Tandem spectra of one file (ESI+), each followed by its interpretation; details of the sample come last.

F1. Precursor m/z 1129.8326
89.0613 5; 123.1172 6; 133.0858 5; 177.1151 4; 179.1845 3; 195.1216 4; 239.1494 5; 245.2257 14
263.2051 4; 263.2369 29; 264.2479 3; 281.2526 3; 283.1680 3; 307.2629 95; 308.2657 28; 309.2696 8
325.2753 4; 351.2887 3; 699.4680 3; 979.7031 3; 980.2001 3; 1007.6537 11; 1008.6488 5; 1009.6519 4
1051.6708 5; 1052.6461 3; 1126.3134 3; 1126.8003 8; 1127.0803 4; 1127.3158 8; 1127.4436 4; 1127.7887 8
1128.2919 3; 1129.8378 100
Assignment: Low-mass fragments fit 133.0858 C6H13O3+, 123.1172 C9H15+. No confident formula. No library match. RT 12.5 min.

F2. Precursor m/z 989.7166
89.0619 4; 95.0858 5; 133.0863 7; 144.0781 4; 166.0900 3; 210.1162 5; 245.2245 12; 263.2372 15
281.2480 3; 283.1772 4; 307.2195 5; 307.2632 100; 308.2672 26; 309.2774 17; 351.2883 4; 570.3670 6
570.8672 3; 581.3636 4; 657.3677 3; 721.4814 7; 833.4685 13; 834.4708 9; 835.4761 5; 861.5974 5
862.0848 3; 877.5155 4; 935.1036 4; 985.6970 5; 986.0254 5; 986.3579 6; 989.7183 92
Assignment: Low-mass fragments fit 133.0863 C6H13O3+, 95.0858 C7H11+. No confident formula. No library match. RT 12.2 min.

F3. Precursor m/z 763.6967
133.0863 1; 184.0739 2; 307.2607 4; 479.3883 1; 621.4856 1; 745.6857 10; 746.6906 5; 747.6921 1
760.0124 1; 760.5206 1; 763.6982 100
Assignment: Mass differences fit H2O to 745.6857. Low-mass fragments fit 133.0863 C6H13O3+. No confident formula. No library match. RT 11.5 min.

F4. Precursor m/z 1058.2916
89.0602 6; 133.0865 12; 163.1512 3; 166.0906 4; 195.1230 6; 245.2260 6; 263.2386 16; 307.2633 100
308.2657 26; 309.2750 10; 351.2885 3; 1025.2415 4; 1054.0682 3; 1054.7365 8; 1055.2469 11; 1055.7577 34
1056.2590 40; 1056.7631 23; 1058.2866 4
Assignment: Low-mass fragments fit 133.0865 C6H13O3+, 89.0602 C4H9O2+. No confident formula. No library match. RT 11.7 min.

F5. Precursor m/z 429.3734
135.0811 3; 137.0944 6; 149.0959 9 <C10H13O+>; 163.1109 14; 164.0825 9; 165.0908 100 <C10H13O2+>; 166.0945 12; 167.0713 4
175.1124 3; 177.0928 12; 187.1105 4; 191.1066 14 <C12H15O2+>; 205.1222 14 <C13H17O2+>; 219.1378 6 <C14H19O2+>; 233.1520 4; 247.1708 3
429.3727 14 <C29H49O2+ precursor>
Assignment: Likely formula C29H48O2 ([M+H]+, ion C29H49O2+). This scan alone may not settle the call. Confidence 0.79. RT 9.5 min.
Chance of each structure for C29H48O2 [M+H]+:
Cc1c(C)c2c(c(C)c1O)CCC(C)(C=CCC(C)CCCC(C)CCCC(C)C)O2: 17%
Cc1c(C)c2c(c(C)c1O)CCC(C)(CCCC(C)CCCC(C)CCC1CC1C)O2: 5%
C=C(C)C(CCC(C)CCCC(C)C)CCC1(C)CCc2c(C)c(O)c(C)c(C)c2O1: 4%
CCCCCCCCCCCCCC=CCC1(C)CCc2c(C)c(O)c(C)c(C)c2O1: 3%
something else: 71%

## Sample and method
Source given for the study: food metagenome
Acquired on: maXis
Material: Beet cold pressed (carrot, apple, ginger, lemon too)
Method: dilution 1x
Data set: GFOP - subsets - Qemistree
Tags: food, global foodomics
